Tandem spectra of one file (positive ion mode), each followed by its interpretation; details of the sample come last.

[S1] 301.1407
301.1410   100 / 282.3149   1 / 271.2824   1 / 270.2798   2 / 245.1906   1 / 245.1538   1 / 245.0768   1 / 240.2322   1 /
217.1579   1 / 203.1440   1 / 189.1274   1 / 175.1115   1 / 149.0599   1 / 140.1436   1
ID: Best ion formula, uncertain: C16H22NaO4+. This spectrum alone may not be enough to confirm it. Retention time: 26.5 min.

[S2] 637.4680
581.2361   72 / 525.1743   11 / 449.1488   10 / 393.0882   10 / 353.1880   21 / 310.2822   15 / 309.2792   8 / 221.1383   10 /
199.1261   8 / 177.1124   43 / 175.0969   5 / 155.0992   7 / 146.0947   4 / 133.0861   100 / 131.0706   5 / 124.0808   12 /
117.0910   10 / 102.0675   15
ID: Small ions: 133.0861 C6H13O3+, 117.0910 C6H13O2+. Possible markers: 133.0861 (polyethylene glycol unit). Retention time: 26.5 min.

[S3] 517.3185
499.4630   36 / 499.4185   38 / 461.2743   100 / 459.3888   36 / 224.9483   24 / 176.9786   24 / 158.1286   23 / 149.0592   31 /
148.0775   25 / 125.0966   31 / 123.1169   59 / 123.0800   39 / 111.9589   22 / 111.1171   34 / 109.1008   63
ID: Small ions: 158.1286 C7H16N3O+, 125.0966 C8H13O+, 123.1169 C9H15+, 111.1171 C8H15+, 109.1008 C8H13+. Retention time: 26.6 min.

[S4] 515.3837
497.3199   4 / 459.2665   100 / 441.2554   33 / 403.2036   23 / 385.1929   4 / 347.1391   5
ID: Best ion formula, uncertain: C31H51N2O4+. This scan alone may not settle the call. Much of the strong signal is not assigned to this ion. Retention time: 26.6 min.

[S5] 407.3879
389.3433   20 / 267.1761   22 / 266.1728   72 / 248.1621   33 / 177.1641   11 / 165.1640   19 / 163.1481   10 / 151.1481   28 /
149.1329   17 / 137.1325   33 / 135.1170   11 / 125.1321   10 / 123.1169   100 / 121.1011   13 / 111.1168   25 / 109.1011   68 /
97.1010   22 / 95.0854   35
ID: Likely the lipid FA 27:2 (C27H50O2, [M+H]+). Retention time: 26.7 min.
Peak assignments: 177.1641 = C13H21+; 165.1640 = C12H21+; 163.1481 = C12H19+; 151.1481 = C11H19+; 149.1329 = C11H17+; 137.1325 = C10H17+; 135.1170 = C10H15+; 125.1321 = C9H17+; 123.1169 = C9H15+; 121.1011 = C9H13+; 111.1168 = C8H15+; 109.1011 = C8H13+; 97.1010 = C7H13+; 95.0854 = C7H11+

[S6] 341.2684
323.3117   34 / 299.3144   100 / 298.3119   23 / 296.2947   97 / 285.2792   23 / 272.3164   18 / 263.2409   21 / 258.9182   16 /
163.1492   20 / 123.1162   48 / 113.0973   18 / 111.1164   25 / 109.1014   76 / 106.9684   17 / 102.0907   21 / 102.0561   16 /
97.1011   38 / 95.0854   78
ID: Best ion formula, uncertain: C20H37O4+. Another ion of the same compound would help confirm this. Retention time: 26.8 min.

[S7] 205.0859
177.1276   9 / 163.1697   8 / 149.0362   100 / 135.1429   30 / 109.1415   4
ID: Best ion formula, uncertain: C12H13O3+. This scan alone may not settle the call. Much of the strong signal is not assigned to this ion. Retention time: 26.9 min.

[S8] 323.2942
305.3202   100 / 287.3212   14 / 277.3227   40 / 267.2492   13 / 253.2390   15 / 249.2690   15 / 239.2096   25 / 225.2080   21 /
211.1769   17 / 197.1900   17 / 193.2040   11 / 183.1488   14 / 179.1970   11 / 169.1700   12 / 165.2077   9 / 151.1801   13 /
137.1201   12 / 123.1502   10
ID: Composition C21H39O2+; not identified further. This scan alone may not settle the call. Much of the strong signal is not assigned to this ion. Retention time: 26.9 min.

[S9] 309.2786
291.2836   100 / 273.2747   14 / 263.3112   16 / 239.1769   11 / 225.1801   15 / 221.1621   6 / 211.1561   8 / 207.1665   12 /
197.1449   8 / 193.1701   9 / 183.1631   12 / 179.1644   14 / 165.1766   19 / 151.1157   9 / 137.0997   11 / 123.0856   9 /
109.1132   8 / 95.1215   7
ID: Best ion formula, uncertain: C20H37O2+. Much of the strong signal is not assigned to this ion. Retention time: 27.0 min.

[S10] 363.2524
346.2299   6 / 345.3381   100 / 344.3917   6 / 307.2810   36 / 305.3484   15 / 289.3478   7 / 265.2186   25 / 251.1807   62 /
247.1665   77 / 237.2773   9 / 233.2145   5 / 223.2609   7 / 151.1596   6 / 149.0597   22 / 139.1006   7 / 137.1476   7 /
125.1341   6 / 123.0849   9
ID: Best ion formula, uncertain: C22H35O4+. Much of the strong signal is not assigned to this ion. Retention time: 27.0 min.

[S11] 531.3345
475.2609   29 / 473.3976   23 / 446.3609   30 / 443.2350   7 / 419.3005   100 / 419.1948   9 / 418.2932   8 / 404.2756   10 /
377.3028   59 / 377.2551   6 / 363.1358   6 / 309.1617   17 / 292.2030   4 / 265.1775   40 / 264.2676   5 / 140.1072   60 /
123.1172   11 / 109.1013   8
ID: Small ions: 140.1072 C8H14NO+, 123.1172 C9H15+, 109.1013 C8H13+. Retention time: 27.2 min.

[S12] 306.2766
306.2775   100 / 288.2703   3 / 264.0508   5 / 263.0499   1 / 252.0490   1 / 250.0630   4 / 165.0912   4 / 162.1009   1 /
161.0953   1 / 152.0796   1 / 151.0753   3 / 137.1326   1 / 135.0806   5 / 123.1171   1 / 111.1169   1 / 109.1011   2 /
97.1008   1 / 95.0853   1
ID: Small ions: 111.1169 C8H15+, 97.1008 C7H13+, 95.0853 C7H11+. Retention time: 27.2 min.

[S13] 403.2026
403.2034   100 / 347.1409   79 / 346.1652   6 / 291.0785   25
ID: Best ion formula, uncertain: C23H32O4P+. Retention time: 27.3 min.
Ranked candidates for C23H31O4P [M+H]+: Cc1cc2c(c(C(C)(C)C)c1)OP(=O)(O)Oc1c(cc(C)cc1C(C)(C)C)C2: 0.46; something else: 0.54
Peak assignments: 403.2034 = precursor; 347.1409 = C19H24O4P+; 291.0785 = C15H16O4P+

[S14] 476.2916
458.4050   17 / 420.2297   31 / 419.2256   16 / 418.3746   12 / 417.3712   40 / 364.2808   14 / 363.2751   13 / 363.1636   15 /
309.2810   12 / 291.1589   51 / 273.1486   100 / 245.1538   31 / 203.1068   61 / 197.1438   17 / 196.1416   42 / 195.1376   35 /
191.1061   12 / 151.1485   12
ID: Neutral losses: C4H8 to 420.2297. Small ions: 151.1485 C11H19+. Retention time: 27.4 min.

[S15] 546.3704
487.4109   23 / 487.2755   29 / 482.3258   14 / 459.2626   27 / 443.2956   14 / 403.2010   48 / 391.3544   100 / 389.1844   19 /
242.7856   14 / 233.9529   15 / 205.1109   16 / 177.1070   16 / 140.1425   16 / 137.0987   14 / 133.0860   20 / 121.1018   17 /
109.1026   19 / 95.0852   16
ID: Small ions: 133.0860 C6H13O3+, 121.1018 C9H13+, 95.0852 C7H11+. Possible markers: 133.0860 (polyethylene glycol unit). Retention time: 27.4 min.

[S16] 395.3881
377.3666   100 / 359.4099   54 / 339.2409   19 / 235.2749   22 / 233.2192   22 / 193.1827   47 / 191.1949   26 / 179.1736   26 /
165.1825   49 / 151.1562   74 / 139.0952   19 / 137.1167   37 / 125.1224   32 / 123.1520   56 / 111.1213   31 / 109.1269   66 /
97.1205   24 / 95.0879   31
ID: Composition C26H51O2+; not identified further. This scan alone may not settle the call. Much of the strong signal is not assigned to this ion. Retention time: 27.5 min.

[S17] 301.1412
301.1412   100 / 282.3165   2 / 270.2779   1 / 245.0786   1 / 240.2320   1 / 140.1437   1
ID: Best ion formula, uncertain: C16H22NaO4+. Retention time: 27.5 min.

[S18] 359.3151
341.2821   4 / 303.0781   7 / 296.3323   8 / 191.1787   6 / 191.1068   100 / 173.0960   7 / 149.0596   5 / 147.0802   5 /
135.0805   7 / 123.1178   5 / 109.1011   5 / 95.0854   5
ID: Best ion formula, uncertain: C21H43O4+. Another ion of the same compound would help confirm this. Retention time: 27.8 min.

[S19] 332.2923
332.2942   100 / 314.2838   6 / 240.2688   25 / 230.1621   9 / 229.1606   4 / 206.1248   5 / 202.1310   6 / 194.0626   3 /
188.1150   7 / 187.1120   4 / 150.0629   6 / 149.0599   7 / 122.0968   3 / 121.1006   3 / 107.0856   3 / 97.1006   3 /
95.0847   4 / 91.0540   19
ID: Best ion formula, uncertain: C22H38NO+. Retention time: 27.8 min.
Peak assignments: 332.2942 = precursor; 314.2838 = C22H36N+; 240.2688 = C16H34N+; 122.0968 = C8H12N+; 121.1006 = C9H13+; 107.0856 = C8H11+; 97.1006 = C7H13+; 95.0847 = C7H11+; 91.0540 = C7H7+

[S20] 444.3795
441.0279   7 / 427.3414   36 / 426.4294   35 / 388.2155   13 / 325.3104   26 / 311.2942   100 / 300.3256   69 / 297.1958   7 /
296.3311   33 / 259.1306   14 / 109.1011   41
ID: Candidate ion formulas, none certain: C24H50N3O4+, score 0.78. If right, neutral C24H49N3O4, [M+H]+. Assuming C24H50N3O4+: peaks explained: 325.3104 C21H41O2+, 311.2942 C20H39O2+, 300.3256 C19H42NO+, 296.3311 C20H42N+, 109.1011 C8H13+. Retention time: 27.9 min.

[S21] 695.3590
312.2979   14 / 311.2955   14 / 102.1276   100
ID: Small ions: 102.1276 C6H16N+. Candidate ion formulas, none certain: C31H55N2O15+, score 0.09. Retention time: 28.0 min.

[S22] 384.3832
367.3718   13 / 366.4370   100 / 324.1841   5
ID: Composition C24H50NO2+; not identified further. Much of the strong signal is not assigned to this ion. Retention time: 28.0 min.

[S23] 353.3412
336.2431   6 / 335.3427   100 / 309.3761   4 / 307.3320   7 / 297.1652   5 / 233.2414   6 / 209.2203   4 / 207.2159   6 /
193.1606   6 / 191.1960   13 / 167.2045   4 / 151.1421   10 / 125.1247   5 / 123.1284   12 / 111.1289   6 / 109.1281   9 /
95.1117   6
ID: Composition C23H45O2+; not identified further. This scan alone may not settle the call. Much of the strong signal is not assigned to this ion. Retention time: 28.1 min.

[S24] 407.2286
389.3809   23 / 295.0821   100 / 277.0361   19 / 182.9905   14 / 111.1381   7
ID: Best ion formula, uncertain: C20H39O4S2+. This scan alone may not settle the call. Much of the strong signal is not assigned to this ion. Retention time: 28.2 min.

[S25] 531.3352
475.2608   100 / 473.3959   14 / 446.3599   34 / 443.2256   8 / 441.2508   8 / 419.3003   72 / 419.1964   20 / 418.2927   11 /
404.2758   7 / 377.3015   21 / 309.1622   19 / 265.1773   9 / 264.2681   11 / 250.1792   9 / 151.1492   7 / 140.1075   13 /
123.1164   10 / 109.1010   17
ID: Small ions: 140.1075 C8H14NO+, 123.1164 C9H15+, 109.1010 C8H13+. Retention time: 28.4 min.

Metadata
Source: Homo sapiens
MS platform: LTQ Orbitrap Velos
Extract: MPLEx chloroform phase (lipids)
Method: lipidomics, positive mode, HSS T3 column, LTQ Orbitrap Velos
Treatment: mock infection
Time: 24 h
Material: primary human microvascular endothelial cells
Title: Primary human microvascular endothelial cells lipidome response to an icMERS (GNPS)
Tags: omics, lipidomics, MERS-CoV
